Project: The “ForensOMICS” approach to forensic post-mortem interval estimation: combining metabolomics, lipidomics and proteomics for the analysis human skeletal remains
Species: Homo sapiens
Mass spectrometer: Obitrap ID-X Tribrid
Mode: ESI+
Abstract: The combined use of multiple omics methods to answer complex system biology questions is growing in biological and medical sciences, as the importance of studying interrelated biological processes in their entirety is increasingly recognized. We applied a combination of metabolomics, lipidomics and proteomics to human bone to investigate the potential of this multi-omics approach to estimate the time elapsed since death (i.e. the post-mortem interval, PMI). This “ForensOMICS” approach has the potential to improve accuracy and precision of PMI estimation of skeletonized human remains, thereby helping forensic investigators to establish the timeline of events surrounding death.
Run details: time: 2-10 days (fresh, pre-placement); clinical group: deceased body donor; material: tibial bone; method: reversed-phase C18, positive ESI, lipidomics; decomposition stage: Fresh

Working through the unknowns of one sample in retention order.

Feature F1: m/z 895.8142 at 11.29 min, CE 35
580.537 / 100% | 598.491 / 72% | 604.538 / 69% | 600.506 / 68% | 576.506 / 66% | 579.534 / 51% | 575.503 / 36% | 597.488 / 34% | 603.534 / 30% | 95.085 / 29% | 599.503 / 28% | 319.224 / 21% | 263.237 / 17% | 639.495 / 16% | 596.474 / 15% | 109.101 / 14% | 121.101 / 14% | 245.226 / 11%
By mass alone: 121.101 C9H13+, 109.101 C8H13+, 95.085 C7H11+. Formula: undetermined. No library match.

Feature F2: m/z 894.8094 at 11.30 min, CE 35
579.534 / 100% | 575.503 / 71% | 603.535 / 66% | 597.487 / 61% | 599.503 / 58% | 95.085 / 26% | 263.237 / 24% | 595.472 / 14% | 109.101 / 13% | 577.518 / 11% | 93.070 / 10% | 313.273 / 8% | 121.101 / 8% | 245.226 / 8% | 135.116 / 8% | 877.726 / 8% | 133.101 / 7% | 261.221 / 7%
By mass alone: 135.116 C10H15+, 133.101 C10H13+, 121.101 C9H13+, 109.101 C8H13+, 95.085 C7H11+, 93.070 C7H9+. Formula: undetermined. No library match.

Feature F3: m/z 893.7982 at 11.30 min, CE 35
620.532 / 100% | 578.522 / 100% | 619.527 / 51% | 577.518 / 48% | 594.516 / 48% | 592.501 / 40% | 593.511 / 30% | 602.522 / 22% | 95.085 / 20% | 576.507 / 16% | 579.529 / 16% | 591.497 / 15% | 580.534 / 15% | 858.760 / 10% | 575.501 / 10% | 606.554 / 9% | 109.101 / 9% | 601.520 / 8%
Ion formula C55H106NO7+; adduct and structure open. The selected precursor is its M+1 isotope peak.

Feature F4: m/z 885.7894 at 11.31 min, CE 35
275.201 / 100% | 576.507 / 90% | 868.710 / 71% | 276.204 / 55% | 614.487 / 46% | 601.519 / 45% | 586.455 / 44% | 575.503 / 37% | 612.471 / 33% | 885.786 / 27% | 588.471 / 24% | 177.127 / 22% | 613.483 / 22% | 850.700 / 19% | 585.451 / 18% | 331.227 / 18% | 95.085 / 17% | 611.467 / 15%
Tentative composition C57H105O6+. This scan alone may not settle the call. The spectrum may be mixed.

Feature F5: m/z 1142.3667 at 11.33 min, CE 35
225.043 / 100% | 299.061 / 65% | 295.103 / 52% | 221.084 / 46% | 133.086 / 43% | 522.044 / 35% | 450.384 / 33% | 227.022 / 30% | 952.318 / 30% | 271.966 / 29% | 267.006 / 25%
Likely siloxane background ion. This scan alone may not settle the call.

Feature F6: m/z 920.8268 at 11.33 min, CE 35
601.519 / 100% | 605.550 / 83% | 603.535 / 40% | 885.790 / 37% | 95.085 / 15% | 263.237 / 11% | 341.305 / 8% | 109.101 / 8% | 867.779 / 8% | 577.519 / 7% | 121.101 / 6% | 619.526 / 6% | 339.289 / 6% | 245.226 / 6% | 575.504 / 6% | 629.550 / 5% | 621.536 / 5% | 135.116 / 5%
Ion formula C57H110NO7+; adduct and structure open. Likely class: Glycerolipids.
Peak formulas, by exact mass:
- m/z 885.790 C57H105O6+ (H2O + NH3 lost)
- m/z 867.779 C57H103O5+ (2 H2O + NH3 lost)
- m/z 619.526 C39H71O5+
- m/z 605.550 C39H73O4+
- m/z 603.535 C39H71O4+
- m/z 577.519 C37H69O4+
- m/z 575.504 C37H67O4+
- m/z 341.305 C21H41O3+
- m/z 339.289 C21H39O3+
- m/z 263.237 C18H31O+
- m/z 245.226 C18H29+
- m/z 135.116 C10H15+
- m/z 121.101 C9H13+
- m/z 109.101 C8H13+
- m/z 95.085 C7H11+

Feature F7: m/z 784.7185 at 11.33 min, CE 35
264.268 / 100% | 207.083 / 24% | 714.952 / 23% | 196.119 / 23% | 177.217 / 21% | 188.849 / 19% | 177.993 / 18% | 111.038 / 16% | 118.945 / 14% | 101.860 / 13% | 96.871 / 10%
Tentative composition C51H94NO4+. This scan alone may not settle the call.

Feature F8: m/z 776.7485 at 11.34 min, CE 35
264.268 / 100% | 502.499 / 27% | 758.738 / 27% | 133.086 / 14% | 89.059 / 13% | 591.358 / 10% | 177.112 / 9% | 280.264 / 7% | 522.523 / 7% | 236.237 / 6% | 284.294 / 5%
[M+H]+ of C50H97NO4; a weak lead is CCCCCCCCCCCCCC=CC(O)C(COC(=O)CCCCCCCCCCCCCCC)NC(=O)CCCCCCCCCCCCCCC or something close to it. Likely class: Fatty Acyls. The spectrum may be mixed.
Peak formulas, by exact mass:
- m/z 758.738 C50H96NO3+ (H2O lost)
- m/z 522.523 C34H68NO2+
- m/z 502.499 C34H64NO+
- m/z 284.294 C18H38NO+
- m/z 280.264 C18H34NO+
- m/z 264.268 C18H34N+
- m/z 236.237 C16H30N+
Ranked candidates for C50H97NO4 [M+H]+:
- CCCCCCCCCCCCCC=CC(O)C(COC(=O)CCCCCCCCCCCCCCC)NC(=O)CCCCCCCCCCCCCCC: 0.53
- CCCCCCCCCCCCCC=CC(O)C(CO)N(C(=O)CCCCCCCCCCCCCCC)C(=O)CCCCCCCCCCCCCCC: 0.04
- something else: 0.43

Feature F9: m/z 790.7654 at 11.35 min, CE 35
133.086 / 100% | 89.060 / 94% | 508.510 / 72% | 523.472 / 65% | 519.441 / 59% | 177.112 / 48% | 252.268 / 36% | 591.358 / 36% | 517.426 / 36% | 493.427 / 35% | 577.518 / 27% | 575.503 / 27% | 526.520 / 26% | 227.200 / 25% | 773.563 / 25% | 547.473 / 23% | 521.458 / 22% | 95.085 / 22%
By mass alone: 133.086 C6H13O3+, 95.085 C7H11+, 89.060 C4H9O2+. Formula: undetermined. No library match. The spectrum may be mixed.

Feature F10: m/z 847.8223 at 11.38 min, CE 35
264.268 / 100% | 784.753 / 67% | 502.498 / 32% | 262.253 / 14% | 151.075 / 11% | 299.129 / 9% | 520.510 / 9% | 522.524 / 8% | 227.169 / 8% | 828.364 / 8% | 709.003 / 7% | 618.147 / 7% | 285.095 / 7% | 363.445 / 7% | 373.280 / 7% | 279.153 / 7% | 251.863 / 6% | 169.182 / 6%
Tentative composition C54H107N2O4+. The spectrum may be mixed.
Peak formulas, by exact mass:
- m/z 784.753 C52H98NO3+ (C2H9NO lost)
- m/z 522.524 C34H68NO2+
- m/z 520.510 C34H66NO2+
- m/z 502.498 C34H64NO+
- m/z 264.268 C18H34N+
- m/z 262.253 C18H32N+
- m/z 151.075 C9H11O2+
Ranked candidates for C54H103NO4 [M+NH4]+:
- CCCCCCCCC=CCCCCCCCCCC(=O)OCC(NC(=O)CCCCCCCCCCCCCCC)C(O)C=CCCCCCCCCCCCCC (in silico): 0.18
- something else: 0.82

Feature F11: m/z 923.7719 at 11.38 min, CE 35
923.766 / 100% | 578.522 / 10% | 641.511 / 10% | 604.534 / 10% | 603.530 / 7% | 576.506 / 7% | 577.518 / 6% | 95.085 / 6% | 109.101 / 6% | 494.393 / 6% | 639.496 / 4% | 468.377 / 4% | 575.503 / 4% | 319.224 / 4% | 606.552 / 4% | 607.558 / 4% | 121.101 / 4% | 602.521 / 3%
By mass alone: 121.101 C9H13+, 109.101 C8H13+, 95.085 C7H11+. Formula: undetermined. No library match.

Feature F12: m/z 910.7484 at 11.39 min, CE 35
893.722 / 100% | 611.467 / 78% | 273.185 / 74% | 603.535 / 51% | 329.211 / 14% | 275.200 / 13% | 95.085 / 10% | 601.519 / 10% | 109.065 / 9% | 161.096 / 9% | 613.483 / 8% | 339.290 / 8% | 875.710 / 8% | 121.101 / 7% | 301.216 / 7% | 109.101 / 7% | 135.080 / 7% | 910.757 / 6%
Tentative composition C57H100NO7+.
Peak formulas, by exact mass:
- m/z 910.757 C57H100NO7+ (precursor)
- m/z 893.722 C57H97O7+ (NH3 lost)
- m/z 875.710 C57H95O6+ (H2O + NH3 lost)
- m/z 613.483 C39H65O5+
- m/z 611.467 C39H63O5+
- m/z 603.535 C39H71O4+
- m/z 601.519 C39H69O4+
- m/z 339.290 C21H39O3+
- m/z 329.211 C21H29O3+
- m/z 301.216 C20H29O2+
- m/z 275.200 C18H27O2+
- m/z 273.185 C18H25O2+
- m/z 161.096 C11H13O+
- m/z 135.080 C9H11O+
- m/z 121.101 C9H13+
- m/z 109.101 C8H13+
- m/z 109.065 C7H9O+
- m/z 95.085 C7H11+

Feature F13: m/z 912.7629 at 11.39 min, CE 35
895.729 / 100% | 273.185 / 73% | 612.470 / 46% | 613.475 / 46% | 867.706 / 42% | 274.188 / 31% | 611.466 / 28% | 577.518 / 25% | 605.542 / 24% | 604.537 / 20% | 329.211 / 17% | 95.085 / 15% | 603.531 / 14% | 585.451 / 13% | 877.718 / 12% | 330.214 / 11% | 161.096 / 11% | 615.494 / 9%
Tentative composition C57H102NO7+. This scan alone may not settle the call.

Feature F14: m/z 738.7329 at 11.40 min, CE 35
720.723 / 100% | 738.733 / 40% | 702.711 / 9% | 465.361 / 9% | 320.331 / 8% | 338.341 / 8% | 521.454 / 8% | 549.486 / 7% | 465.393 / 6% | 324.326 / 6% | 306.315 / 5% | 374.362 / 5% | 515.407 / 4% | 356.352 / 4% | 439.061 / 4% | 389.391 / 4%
A weak lead: Cer 47:0;O3, C47H95NO4, [M+H]+.
Peak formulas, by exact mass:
- m/z 738.733 C47H96NO4+ (precursor)
- m/z 720.723 C47H94NO3+ (H2O lost)
- m/z 702.711 C47H92NO2+ (2 H2O lost)
- m/z 374.362 C22H48NO3+
- m/z 356.352 C22H46NO2+
- m/z 338.341 C22H44NO+
- m/z 324.326 C21H42NO+
- m/z 320.331 C22H42N+
- m/z 306.315 C21H40N+

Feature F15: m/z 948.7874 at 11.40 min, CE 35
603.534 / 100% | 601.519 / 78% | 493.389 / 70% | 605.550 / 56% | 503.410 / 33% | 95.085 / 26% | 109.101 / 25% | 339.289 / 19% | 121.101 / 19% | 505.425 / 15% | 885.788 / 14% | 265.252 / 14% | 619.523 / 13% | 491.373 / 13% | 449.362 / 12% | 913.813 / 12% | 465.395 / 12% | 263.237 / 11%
Tentative composition C61H104NO6+. The spectrum may be mixed.

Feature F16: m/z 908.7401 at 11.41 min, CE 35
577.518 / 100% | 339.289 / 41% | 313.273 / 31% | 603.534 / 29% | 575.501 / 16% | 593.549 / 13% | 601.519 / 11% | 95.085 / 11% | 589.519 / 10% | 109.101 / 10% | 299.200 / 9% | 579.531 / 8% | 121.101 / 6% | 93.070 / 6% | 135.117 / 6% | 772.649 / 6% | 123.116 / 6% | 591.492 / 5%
By mass alone: 135.117 C10H15+, 123.116 C9H15+, 121.101 C9H13+, 109.101 C8H13+, 95.085 C7H11+, 93.070 C7H9+. Formula: undetermined. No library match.

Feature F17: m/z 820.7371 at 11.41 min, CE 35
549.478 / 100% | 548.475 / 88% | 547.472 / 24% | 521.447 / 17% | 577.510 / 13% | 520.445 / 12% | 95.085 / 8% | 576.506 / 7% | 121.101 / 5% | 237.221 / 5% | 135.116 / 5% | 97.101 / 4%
Ion formula C51H98NO6+; adduct and structure open.

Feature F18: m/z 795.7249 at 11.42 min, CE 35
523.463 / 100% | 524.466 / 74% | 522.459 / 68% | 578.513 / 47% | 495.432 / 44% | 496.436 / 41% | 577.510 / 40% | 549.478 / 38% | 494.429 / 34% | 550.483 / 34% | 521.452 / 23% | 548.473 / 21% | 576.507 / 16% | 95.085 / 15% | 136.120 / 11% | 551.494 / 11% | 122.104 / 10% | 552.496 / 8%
Ion formula C49H96NO6+; adduct and structure open. The selected precursor is its M+1 isotope peak.

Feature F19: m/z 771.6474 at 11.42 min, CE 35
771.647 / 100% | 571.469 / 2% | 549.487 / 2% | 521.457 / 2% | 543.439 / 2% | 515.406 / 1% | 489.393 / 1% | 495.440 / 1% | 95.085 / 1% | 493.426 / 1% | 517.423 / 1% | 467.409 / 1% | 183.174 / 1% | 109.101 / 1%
C47H88NaO6+; most likely C47H88O6 as [M+Na]+. No structure assigned. Likely class: Glycerolipids.
Peak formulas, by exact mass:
- m/z 771.647 C47H88NaO6+ (precursor)
- m/z 571.469 C35H64NaO4+
- m/z 549.487 C35H65O4+
- m/z 543.439 C33H60NaO4+
- m/z 521.457 C33H61O4+
- m/z 515.406 C31H56NaO4+
- m/z 495.440 C31H59O4+
- m/z 493.426 C31H57O4+
- m/z 489.393 C31H53O4+
- m/z 467.409 C29H55O4+
- m/z 183.174 C12H23O+
- m/z 109.101 C8H13+
- m/z 95.085 C7H11+

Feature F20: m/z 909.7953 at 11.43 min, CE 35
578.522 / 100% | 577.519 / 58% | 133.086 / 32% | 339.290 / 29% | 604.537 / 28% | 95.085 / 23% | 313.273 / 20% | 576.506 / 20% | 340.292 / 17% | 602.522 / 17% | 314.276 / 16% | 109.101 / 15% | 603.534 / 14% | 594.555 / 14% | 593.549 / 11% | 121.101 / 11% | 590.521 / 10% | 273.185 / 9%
By mass alone: 133.086 C6H13O3+, 121.101 C9H13+, 109.101 C8H13+, 95.085 C7H11+. Formula: undetermined. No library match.

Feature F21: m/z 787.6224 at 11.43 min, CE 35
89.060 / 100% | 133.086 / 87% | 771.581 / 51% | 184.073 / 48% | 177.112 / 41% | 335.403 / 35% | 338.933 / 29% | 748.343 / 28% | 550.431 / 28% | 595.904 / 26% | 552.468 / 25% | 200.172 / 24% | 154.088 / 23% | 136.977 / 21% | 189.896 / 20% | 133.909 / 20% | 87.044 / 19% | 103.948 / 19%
By mass alone: 133.086 C6H13O3+, 89.060 C4H9O2+, 87.044 C4H7O2+. Formula: undetermined. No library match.

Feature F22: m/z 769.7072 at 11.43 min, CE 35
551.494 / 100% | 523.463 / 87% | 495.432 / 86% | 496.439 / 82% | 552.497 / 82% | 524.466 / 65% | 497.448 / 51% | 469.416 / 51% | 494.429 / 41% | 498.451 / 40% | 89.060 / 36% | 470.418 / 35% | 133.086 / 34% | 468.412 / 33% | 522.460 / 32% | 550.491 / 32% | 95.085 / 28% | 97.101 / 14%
By mass alone: 133.086 C6H13O3+, 97.101 C7H13+, 95.085 C7H11+, 89.060 C4H9O2+. Formula: undetermined. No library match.

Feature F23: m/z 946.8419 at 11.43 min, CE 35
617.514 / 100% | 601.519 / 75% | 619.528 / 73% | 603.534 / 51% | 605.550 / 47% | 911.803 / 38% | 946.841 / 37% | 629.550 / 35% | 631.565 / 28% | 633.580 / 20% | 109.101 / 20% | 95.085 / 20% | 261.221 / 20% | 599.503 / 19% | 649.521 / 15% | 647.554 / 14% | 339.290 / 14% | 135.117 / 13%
Tentative composition C59H112NO7+.
Peak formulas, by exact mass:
- m/z 946.841 C59H112NO7+ (precursor)
- m/z 911.803 C59H107O6+ (H2O + NH3 lost)
- m/z 633.580 C41H77O4+
- m/z 631.565 C41H75O4+
- m/z 629.550 C41H73O4+
- m/z 619.528 C39H71O5+
- m/z 617.514 C39H69O5+
- m/z 605.550 C39H73O4+
- m/z 603.534 C39H71O4+
- m/z 601.519 C39H69O4+
- m/z 339.290 C21H39O3+
- m/z 261.221 C18H29O+
- m/z 135.117 C10H15+
- m/z 109.101 C8H13+
- m/z 95.085 C7H11+

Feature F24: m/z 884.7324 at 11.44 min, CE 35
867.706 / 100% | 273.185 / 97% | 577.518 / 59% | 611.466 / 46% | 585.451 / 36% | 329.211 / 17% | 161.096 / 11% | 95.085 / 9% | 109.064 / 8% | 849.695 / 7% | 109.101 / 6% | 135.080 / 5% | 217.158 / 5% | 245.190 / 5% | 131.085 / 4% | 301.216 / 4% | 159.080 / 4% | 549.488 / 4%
Tentative composition C55H98NO7+.
Peak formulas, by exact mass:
- m/z 867.706 C55H95O7+ (NH3 lost)
- m/z 849.695 C55H93O6+ (H2O + NH3 lost)
- m/z 611.466 C39H63O5+
- m/z 585.451 C37H61O5+
- m/z 577.518 C37H69O4+
- m/z 549.488 C35H65O4+
- m/z 329.211 C21H29O3+
- m/z 301.216 C20H29O2+
- m/z 273.185 C18H25O2+
- m/z 245.190 C17H25O+
- m/z 217.158 C15H21O+
- m/z 161.096 C11H13O+
- m/z 159.080 C11H11O+
- m/z 135.080 C9H11O+
- m/z 131.085 C10H11+
- m/z 109.101 C8H13+
- m/z 109.064 C7H9O+
- m/z 95.085 C7H11+

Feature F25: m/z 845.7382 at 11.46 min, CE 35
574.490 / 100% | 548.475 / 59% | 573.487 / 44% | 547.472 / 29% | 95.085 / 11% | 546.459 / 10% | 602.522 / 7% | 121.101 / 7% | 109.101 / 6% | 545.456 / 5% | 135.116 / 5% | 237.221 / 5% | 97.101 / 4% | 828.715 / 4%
Tentative composition C53H98NO6+. The selected precursor is its M+1 isotope peak.
